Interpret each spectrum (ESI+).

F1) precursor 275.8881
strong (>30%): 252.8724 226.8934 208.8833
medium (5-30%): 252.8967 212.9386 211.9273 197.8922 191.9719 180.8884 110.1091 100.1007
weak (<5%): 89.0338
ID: Reads as inorganic or metal-containing ion. tR 0.3 min.

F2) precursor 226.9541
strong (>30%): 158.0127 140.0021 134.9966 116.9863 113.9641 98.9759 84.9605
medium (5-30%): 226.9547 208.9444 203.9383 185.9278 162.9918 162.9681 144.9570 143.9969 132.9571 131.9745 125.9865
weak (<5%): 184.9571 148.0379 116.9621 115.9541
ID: Reads as inorganic or metal-containing ion. tR 0.3 min.

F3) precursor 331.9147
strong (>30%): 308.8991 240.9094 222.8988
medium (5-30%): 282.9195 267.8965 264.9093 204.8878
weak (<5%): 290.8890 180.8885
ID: Reads as inorganic or metal-containing ion. tR 0.3 min.

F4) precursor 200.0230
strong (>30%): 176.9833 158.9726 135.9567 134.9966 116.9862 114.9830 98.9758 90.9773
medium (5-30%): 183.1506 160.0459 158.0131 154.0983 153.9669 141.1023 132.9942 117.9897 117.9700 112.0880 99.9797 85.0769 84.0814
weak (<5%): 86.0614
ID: Reads as inorganic or metal-containing ion. tR 0.9 min.

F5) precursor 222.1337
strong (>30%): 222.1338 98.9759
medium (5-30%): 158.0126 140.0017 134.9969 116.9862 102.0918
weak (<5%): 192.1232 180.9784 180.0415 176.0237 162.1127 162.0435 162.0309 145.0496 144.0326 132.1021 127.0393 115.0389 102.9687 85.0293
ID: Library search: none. Formula: undetermined. By mass alone: 162.1127 C7H16NO3+, 132.1021 C6H14NO2+, 102.0918 C5H12NO+. tR 0.9 min.

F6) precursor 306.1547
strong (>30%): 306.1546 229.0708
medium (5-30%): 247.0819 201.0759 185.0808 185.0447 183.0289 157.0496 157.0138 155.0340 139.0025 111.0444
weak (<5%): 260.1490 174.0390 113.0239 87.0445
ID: Ion formula probably C13H24NO7+. tR 1.0 min.
Annotated peaks: 306.1546: C13H24NO7+ (precursor); 260.1490: C12H22NO5+ (loss of CH2O2); 247.0819: C10H15O7+ (loss of C3H9N); 229.0708: C10H13O6+ (loss of C3H11NO); 201.0759: C9H13O5+ (loss of C4H11NO2); 185.0808: C9H13O4+ (loss of C4H11NO3); 157.0496: C7H9O4+ (loss of C6H15NO3); 157.0138: C6H5O5+ (loss of C7H19NO2); 155.0340: C7H7O4+ (loss of C6H17NO3); 113.0239: C5H5O3+ (loss of C8H19NO4); 111.0444: C6H7O2+ (loss of C7H17NO5)

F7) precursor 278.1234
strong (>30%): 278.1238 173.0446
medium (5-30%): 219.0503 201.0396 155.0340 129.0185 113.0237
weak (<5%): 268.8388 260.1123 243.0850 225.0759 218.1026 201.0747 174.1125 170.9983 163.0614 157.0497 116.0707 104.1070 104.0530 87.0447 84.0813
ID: Tentatively C[N+](C)(C)CCOC(=O)CC(O)(CC(=O)O)C(=O)O (C11H20NO7, [M]+). tR 1.0 min.
Structure candidates for C11H20NO7 [M]+, most likely first: C[N+](C)(C)CCOC(=O)CC(O)(CC(=O)O)C(=O)O 0.58; C[N+](C)(C)CCOC(=O)C(O)(CC(=O)O)CC(=O)O 0.12; C[N+](C)(C)CCOC(=O)CC(C(=O)O)C(O)C(=O)O 0.06; other 0.24
Annotated peaks: 278.1238: C11H20NO7+ (precursor); 260.1123: C11H18NO6+ (loss of H2O); 225.0759: C11H13O5+ (loss of 2 H2O + NH3); 219.0503: C8H11O7+ (loss of C3H9N); 218.1026: C9H16NO5+ (loss of C2H4O2); 201.0396: C8H9O6+ (loss of C3H11NO); 174.1125: C8H16NO3+ (loss of C3H4O4); 173.0446: C7H9O5+ (loss of C4H11NO2); 157.0497: C7H9O4+ (loss of C4H11NO3); 129.0185: C5H5O4+ (loss of C6H15NO3); 113.0237: C5H5O3+ (loss of C6H15NO4); 104.1070: C5H14NO+ (loss of C6H6O6); 87.0447: C4H7O2+ (loss of C7H13NO5); 84.0813: C5H10N+ (loss of C6H10O7)

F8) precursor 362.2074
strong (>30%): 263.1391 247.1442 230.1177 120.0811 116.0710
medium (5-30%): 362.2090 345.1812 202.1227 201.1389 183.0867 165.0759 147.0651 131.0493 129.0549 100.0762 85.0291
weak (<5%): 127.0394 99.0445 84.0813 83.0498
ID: Tentatively Val-Phe-Pro, CC(C)C(N)C(=O)NC(Cc1ccccc1)C(=O)N1CCCC1C(=O)O or a related isomer (C19H27N3O4, [M+H]+). Likely class: Carboxylic acids and derivatives. tR 1.0 min.
Annotated peaks: 362.2090: C19H28N3O4+ (precursor); 345.1812: C19H25N2O4+ (loss of NH3); 263.1391: C14H19N2O3+ (loss of C5H9NO); 247.1442: C14H19N2O2+ (loss of C5H9NO2); 230.1177: C14H16NO2+ (loss of C5H12N2O2); 202.1227: C13H16NO+ (loss of C6H12N2O3); 201.1389: C13H17N2+ (loss of C6H11NO4); 147.0651: C6H11O4+; 131.0493: C9H7O+; 129.0549: C6H9O3+; 127.0394: C6H7O3+; 120.0811: C8H10N+; 116.0710: C5H10NO2+; 100.0762: C5H10NO+; 85.0291: C4H5O2+

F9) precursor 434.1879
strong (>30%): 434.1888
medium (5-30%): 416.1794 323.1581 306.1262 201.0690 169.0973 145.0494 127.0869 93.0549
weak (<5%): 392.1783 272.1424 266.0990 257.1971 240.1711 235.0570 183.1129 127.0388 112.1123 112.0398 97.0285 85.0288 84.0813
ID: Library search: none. Formula: undetermined. Neutral losses: H2O to 416.1794, C2H2O to 392.1783. By mass alone: 169.0973 C8H13N2O2+, 127.0869 C6H11N2O+, 127.0388 C6H7O3+, 112.1123 C7H14N+, 112.0398 C5H6NO2+, 97.0285 C5H5O2+, 93.0549 C3H9O3+, 85.0288 C4H5O2+, 84.0813 C5H10N+. tR 1.0 min.

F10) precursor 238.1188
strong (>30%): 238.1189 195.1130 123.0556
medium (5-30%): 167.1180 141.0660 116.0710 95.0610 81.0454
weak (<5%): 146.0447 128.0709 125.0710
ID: C11H16N3O3+; most likely C11H15N3O3 as [M+H]+. No structure assigned. Likely class: Carboxylic acids and derivatives. tR 1.0 min.
Structure candidates for C11H15N3O3 [M+H]+, most likely first: O=C(O)C1CCCN1C(=O)CCc1c[nH]cn1 (in silico) 0.20; other 0.80
Annotated peaks: 238.1189: C11H16N3O3+ (precursor); 195.1130: C10H15N2O2+ (loss of HNCO); 167.1180: C9H15N2O+ (loss of C2HNO2); 141.0660: C6H9N2O2+ (loss of C5H7NO); 125.0710: C6H9N2O+ (loss of C5H7NO2); 123.0556: C6H7N2O+ (loss of C5H9NO2); 116.0710: C5H10NO2+ (loss of C6H6N2O); 95.0610: C5H7N2+ (loss of C6H9NO3); 81.0454: C4H5N2+ (loss of C7H11NO3)

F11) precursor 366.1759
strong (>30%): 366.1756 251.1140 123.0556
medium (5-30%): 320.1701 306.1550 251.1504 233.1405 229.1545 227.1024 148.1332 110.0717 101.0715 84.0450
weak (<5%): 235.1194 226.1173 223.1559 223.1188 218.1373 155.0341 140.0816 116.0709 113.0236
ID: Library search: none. Formula: undetermined. Neutral losses: CH2O2 to 320.1701, C2H4O2 to 306.1550. By mass alone: 155.0341 C7H7O4+, 148.1332 C7H18NO2+, 140.0816 C6H10N3O+, 123.0556 C6H7N2O+, 116.0709 C5H10NO2+, 113.0236 C5H5O3+, 110.0717 C5H8N3+, 101.0715 C4H9N2O+, 84.0450 C4H6NO+. tR 1.0 min.

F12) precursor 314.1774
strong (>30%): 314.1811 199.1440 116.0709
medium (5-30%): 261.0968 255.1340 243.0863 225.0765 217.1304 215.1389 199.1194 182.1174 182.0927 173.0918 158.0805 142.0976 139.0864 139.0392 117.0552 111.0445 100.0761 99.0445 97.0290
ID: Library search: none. Formula: undetermined. By mass alone: 139.0392 C7H7O3+, 117.0552 C5H9O3+, 116.0709 C5H10NO2+, 111.0445 C6H7O2+, 100.0761 C5H10NO+, 99.0445 C5H7O2+, 97.0290 C5H5O2+. tR 1.0 min.

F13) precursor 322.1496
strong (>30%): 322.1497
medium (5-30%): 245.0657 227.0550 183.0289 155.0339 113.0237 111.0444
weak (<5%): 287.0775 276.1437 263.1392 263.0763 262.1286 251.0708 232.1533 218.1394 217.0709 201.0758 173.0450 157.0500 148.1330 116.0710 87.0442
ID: Ion formula probably C13H24NO8+. tR 1.1 min.
Annotated peaks: 322.1497: C13H24NO8+ (precursor); 276.1437: C12H22NO6+ (loss of CH2O2); 263.0763: C10H15O8+ (loss of C3H9N); 262.1286: C11H20NO6+ (loss of C2H4O2); 245.0657: C10H13O7+ (loss of C3H11NO); 227.0550: C10H11O6+ (loss of C3H13NO2); 218.1394: C10H20NO4+ (loss of C3H4O4); 217.0709: C9H13O6+ (loss of C4H11NO2); 201.0758: C9H13O5+ (loss of C4H11NO3); 173.0450: C7H9O5+ (loss of C6H15NO3); 157.0500: C7H9O4+ (loss of C6H15NO4); 155.0339: C7H7O4+ (loss of C6H17NO4); 148.1330: C7H18NO2+ (loss of C6H6O6); 116.0710: C5H10NO2+; 113.0237: C5H5O3+; 111.0444: C6H7O2+; 87.0442: C4H7O2+

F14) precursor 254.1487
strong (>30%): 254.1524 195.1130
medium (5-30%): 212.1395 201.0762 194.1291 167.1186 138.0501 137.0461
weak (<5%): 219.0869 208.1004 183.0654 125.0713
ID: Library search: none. Formula: undetermined. Neutral losses: C2H4O2 to 194.1291. By mass alone: 167.1186 C9H15N2O+. tR 1.1 min.

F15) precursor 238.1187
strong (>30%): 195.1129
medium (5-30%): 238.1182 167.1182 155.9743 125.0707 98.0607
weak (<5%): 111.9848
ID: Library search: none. Formula candidates: C11H16N3O3+ (74% of fragment height). The first would be C11H15N3O3 as [M+H]+. Assuming C11H16N3O3+: peaks explained: 195.1129 C10H15N2O2+, 167.1182 C9H15N2O+, 125.0707 C6H9N2O+, 98.0607 C5H8NO+. Neutral losses: HNCO to 195.1129. tR 2.1 min.

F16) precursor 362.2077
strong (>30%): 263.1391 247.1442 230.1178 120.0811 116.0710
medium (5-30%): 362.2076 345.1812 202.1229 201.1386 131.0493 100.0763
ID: Tentatively Val-Phe-Pro, CC(C)C(N)C(=O)NC(Cc1ccccc1)C(=O)N1CCCC1C(=O)O or a related isomer (C19H27N3O4, [M+H]+). Likely class: Carboxylic acids and derivatives. tR 4.2 min.
Annotated peaks: 362.2076: C19H28N3O4+ (precursor); 345.1812: C19H25N2O4+ (loss of NH3); 263.1391: C14H19N2O3+ (loss of C5H9NO); 247.1442: C14H19N2O2+ (loss of C5H9NO2); 230.1178: C14H16NO2+ (loss of C5H12N2O2); 202.1229: C13H16NO+ (loss of C6H12N2O3); 201.1386: C13H17N2+ (loss of C6H11NO4); 131.0493: C9H7O+; 120.0811: C8H10N+; 116.0710: C5H10NO2+; 100.0763: C5H10NO+

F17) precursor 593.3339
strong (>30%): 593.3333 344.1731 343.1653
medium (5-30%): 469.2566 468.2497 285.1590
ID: C33H45N4O6+; most likely C33H44N4O6 as [M+H]+. No structure assigned. Likely class: Tetrapyrroles and derivatives. tR 5.5 min.
Structure candidates for C33H44N4O6 [M+H]+, most likely first: CCC1=C(C)C(Cc2[nH]c(C=C3N=C(CC4NC(=O)C(C)C4CC)C(C)=C3CCC(=O)O)c(CCC(=O)O)c2C)NC1=O (in silico) 0.16; other 0.84
Annotated peaks: 593.3333: C33H45N4O6+ (precursor); 468.2497: C26H34N3O5+ (loss of C7H11NO); 344.1731: C19H24N2O4+•; 343.1653: C19H23N2O4+

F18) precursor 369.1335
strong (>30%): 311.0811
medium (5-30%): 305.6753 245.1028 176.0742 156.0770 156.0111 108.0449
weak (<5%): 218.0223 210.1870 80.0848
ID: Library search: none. Formula candidates: C14H21N6O4S+ (81% of fragment height). By mass alone: 156.0770 C6H10N3O2+, 108.0449 C6H6NO+. tR 6.1 min.

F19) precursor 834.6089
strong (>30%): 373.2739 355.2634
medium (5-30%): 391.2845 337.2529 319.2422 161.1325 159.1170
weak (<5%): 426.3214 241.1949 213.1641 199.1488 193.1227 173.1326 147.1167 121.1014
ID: Ion formula probably C48H84NO10+. tR 6.8 min.
Annotated peaks: 426.3214: C24H44NO5+; 391.2845: C24H39O4+; 373.2739: C24H37O3+; 355.2634: C24H35O2+; 337.2529: C24H33O+; 319.2422: C24H31+; 161.1325: C12H17+; 159.1170: C12H15+

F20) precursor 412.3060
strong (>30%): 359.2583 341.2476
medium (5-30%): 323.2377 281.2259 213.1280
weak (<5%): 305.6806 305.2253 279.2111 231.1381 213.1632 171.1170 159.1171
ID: Tentatively Norcholic acid, CC(CC(=O)O)C1CCC2C3C(O)CC4CC(O)CCC4(C)C3CC(O)C12C (C23H38O5, [M+NH4]+). Likely class: Steroids and steroid derivatives. tR 6.8 min.
Structure candidates for C23H38O5 [M+NH4]+, most likely first: Norcholic acid, CC(CC(=O)O)C1CCC2C3C(O)CC4CC(O)CCC4(C)C3CC(O)C12C 0.53; CC(CCC(=O)O)C1CCC2C1C(O)CC1C2C(O)CC2CC(O)CCC21C 0.08; CC(CCC(=O)O)C1CCC2C3C(O)CC4CC(O)CCC4C3CC(O)C12C 0.05; Noravicholic acid, CC(CC(=O)O)C1C(O)CC2C3C(O)CC4CC(O)CCC4(C)C3CCC21C 0.04; CC(CCC(=O)O)C1C(O)CC2C1CCC1C2C(O)CC2CC(O)CCC21C 0.04; other 0.26
Annotated peaks: 359.2583: C23H35O3+ (loss of 2 H2O + NH3); 341.2476: C23H33O2+ (loss of H9NO3); 323.2377: C23H31O+ (loss of H11NO4); 281.2259: C21H29+ (loss of C2H13NO5); 213.1632: C16H21+ (loss of C7H21NO5); 213.1280: C15H17O+ (loss of C8H25NO4); 159.1171: C12H15+

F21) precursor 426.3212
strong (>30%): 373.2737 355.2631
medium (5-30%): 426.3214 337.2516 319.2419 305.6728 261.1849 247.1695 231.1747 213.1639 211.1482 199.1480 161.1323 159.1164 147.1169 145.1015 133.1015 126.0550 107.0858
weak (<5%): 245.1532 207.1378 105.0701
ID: Likely Muricholic acid, CC(CCC(=O)O)C1CCC2C3C(O)C(O)C4CC(O)CCC4(C)C3CCC12C (C24H40O5, [M+NH4]+). Likely class: Steroids and steroid derivatives. tR 7.1 min.
Structure candidates for C24H40O5 [M+NH4]+, most likely first: Muricholic acid, CC(CCC(=O)O)C1CCC2C3C(O)C(O)C4CC(O)CCC4(C)C3CCC12C 0.70; CC(CCC(=O)O)C1CCC2C3C(O)CC4CC(O)CCC4(C)C3C(O)CC12C 0.05; other 0.25
Annotated peaks: 426.3214: C24H44NO5+ (precursor); 373.2737: C24H37O3+ (loss of 2 H2O + NH3); 355.2631: C24H35O2+ (loss of H9NO3); 231.1747: C16H23O+ (loss of C8H21NO4); 213.1639: C16H21+; 211.1482: C16H19+; 207.1378: C13H19O2+; 199.1480: C15H19+; 161.1323: C12H17+; 159.1164: C12H15+; 147.1169: C11H15+; 145.1015: C11H13+; 133.1015: C10H13+; 107.0858: C8H11+; 105.0701: C8H9+

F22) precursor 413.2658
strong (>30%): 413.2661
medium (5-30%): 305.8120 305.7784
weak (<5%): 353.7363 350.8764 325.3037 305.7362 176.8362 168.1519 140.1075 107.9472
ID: The ion is C24H38NaO4+. This ion alone may not settle the call. tR 7.5 min.

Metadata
Sample origin: Mus musculus
Instrument: Q Exactive
Preparation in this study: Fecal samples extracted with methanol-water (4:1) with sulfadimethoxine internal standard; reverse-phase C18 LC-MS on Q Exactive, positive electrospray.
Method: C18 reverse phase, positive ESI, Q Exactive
Time: day 8
Extract: methanol-water (4:1)
Material: feces
Treatment: iron-deficient diet
Health: healthy
Study: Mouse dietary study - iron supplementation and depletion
Keywords: Dietary study, iron, metals
MassIVE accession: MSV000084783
